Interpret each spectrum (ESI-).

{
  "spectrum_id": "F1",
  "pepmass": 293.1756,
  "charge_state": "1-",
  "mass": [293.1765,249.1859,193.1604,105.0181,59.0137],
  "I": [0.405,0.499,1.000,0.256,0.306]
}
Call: Mass differences fit CO2 to 249.1859. C17H25O4-; most likely C17H26O4 as [M-H]-. No structure assigned. Estimated probability 0.88. Retention 808 s. CE 30.

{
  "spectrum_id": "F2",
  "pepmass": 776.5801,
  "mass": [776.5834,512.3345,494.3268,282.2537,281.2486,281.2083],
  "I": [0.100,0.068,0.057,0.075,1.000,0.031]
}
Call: C42H83NO9P-; most likely C42H84NO9P as [M-H]-. No structure assigned. Likely class: Glycerophospholipids. Estimated probability 0.75. Retention 808 s. CE 30.

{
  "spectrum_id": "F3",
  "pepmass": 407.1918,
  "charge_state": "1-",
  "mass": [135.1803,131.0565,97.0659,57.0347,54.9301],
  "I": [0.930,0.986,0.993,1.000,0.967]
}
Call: Tentative composition C18H31O10-. Retention 808 s. CE 30.

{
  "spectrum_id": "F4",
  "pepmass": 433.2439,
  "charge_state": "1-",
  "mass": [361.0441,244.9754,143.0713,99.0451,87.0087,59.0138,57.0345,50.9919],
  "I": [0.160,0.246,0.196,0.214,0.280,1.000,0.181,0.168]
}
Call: Tentative composition C21H37O9-. Estimated probability 0.62. The spectrum may be mixed. Retention 808 s. CE 30.

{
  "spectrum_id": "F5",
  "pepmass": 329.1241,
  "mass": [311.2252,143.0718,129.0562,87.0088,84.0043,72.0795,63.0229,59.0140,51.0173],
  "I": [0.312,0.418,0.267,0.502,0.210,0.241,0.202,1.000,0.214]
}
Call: Ion formula C15H21O8-; adduct and structure open. A better scan would help confirm this. Estimated probability 0.96. The spectrum may be mixed. Retention 808 s. CE 30.

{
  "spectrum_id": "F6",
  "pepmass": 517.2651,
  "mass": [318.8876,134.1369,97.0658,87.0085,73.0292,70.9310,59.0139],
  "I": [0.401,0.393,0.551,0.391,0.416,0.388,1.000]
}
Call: Tentative composition C25H41O11-. This ion alone may not settle the call. Estimated probability 0.77. The spectrum may be mixed. Retention 808 s. CE 30.

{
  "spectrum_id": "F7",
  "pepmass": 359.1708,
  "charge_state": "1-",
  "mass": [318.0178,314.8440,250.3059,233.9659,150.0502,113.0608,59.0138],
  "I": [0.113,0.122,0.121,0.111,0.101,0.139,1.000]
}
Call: Tentative composition C17H27O8-. Estimated probability 0.65. Retention 809 s. CE 30.

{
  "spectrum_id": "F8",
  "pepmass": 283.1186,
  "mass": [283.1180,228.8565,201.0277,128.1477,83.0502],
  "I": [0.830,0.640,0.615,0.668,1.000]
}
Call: Tentative composition C14H19O6-. A better scan would help confirm this. The spectrum may be mixed. Retention 809 s. CE 30.

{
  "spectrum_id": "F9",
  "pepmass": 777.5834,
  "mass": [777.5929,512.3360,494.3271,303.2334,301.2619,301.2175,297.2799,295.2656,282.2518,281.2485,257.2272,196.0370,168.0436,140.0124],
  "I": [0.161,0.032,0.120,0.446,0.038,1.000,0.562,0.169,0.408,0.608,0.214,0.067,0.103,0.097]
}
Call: C42H83NO9P-; most likely C42H84NO9P as [M-H]-. No structure assigned. Likely class: Glycerophospholipids. What was isolated is the M+1 isotope of that ion. Estimated probability 0.70. Retention 809 s. CE 30.

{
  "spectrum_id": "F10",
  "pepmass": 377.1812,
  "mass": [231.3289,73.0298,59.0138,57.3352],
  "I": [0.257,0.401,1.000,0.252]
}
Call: Tentative composition C17H29O9-. A better scan would help confirm this. Estimated probability 0.82. The spectrum may be mixed. Retention 809 s. CE 30.

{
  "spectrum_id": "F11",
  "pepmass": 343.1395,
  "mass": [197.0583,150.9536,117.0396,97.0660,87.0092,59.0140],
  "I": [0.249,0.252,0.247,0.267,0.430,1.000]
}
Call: Ion formula C16H23O8-; adduct and structure open. A better scan would help confirm this. Estimated probability 0.94. The spectrum may be mixed. Retention 810 s. CE 30.

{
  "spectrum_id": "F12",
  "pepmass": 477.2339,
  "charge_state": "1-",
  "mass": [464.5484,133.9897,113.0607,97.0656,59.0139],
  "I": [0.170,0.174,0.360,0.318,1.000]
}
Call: Tentative composition C22H37O11-. A better scan would help confirm this. Estimated probability 0.84. The spectrum may be mixed. Retention 810 s. CE 30.

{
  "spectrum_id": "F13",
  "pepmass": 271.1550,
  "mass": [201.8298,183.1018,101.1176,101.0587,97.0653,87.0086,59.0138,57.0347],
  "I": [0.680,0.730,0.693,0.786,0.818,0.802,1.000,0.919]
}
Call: Tentative composition C14H23O5-. Estimated probability 0.59. The spectrum may be mixed. Retention 810 s. CE 30.

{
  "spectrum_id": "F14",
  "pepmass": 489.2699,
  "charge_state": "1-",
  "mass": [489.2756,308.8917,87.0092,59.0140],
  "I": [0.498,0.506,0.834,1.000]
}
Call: Tentative composition C24H41O10-. This ion alone may not settle the call. Estimated probability 0.70. The spectrum may be mixed. Retention 810 s. CE 30.

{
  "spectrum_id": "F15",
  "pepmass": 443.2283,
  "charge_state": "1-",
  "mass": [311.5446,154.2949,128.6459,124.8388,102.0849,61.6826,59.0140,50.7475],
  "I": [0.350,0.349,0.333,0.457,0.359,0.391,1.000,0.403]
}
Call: Ion formula C22H35O9-; adduct and structure open. This ion alone may not settle the call. Much of the strong signal is not assigned to this ion. The spectrum may be mixed. Retention 810 s. CE 30.

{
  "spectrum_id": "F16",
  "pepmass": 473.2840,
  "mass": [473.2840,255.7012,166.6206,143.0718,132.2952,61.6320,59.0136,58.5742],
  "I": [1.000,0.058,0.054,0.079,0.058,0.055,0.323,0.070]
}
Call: Tentatively (2,4-ditert-butylphenyl) 3,5-ditert-butyl-4-hydroxybenzoate, CC(C)(C)c1ccc(OC(=O)c2cc(C(C)(C)C)c(O)c(C(C)(C)C)c2)c(C(C)(C)C)c1 or a related isomer (C29H42O3, [M+Cl]-). This ion alone may not settle the call. Estimated probability 0.53. The spectrum may be mixed. Retention 810 s. CE 30.

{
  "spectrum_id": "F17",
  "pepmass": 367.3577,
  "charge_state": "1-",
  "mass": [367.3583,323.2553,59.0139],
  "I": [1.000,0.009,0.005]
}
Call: Tentative composition C24H47O2-. A better scan would help confirm this. Retention 810 s. CE 30.

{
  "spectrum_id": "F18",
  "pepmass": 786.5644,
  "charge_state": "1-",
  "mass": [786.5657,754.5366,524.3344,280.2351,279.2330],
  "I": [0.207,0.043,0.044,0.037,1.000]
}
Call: C43H81NO9P-; most likely C43H82NO9P as [M-H]-. No structure assigned. Likely class: Glycerophospholipids. Estimated probability 0.72. Retention 810 s. CE 30.

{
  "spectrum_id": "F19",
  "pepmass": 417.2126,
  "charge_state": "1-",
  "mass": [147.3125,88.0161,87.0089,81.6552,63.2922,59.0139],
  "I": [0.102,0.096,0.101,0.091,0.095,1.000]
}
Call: Tentative composition C20H33O9-. Estimated probability 0.88. The spectrum may be mixed. Retention 811 s. CE 30.

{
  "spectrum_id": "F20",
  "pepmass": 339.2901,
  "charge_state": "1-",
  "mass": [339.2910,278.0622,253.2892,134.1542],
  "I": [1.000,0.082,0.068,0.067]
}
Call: Mass differences fit C3H2O3 to 253.2892. Ion formula C21H39O3-; adduct and structure open. The spectrum may be mixed. Retention 811 s. CE 30.

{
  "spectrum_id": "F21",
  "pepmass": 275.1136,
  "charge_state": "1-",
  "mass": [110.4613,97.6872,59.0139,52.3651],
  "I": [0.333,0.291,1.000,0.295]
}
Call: Ion formula C12H19O7-; adduct and structure open. A better scan would help confirm this. Estimated probability 0.92. The spectrum may be mixed. Retention 811 s. CE 30.

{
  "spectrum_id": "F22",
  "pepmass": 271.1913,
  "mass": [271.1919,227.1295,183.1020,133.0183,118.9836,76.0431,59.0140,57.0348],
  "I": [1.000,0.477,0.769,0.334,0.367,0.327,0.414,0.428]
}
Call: Tentative composition C15H27O4-. Estimated probability 0.65. The spectrum may be mixed. Retention 811 s. CE 30.

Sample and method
MS platform: Thermo Orbitrap ID-X Tribrid
Study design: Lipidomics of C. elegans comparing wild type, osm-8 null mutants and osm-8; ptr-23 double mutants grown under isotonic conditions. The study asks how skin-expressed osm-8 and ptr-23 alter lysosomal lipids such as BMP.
Method: negative mode lipidomics, C18
Run type: pooled QC
This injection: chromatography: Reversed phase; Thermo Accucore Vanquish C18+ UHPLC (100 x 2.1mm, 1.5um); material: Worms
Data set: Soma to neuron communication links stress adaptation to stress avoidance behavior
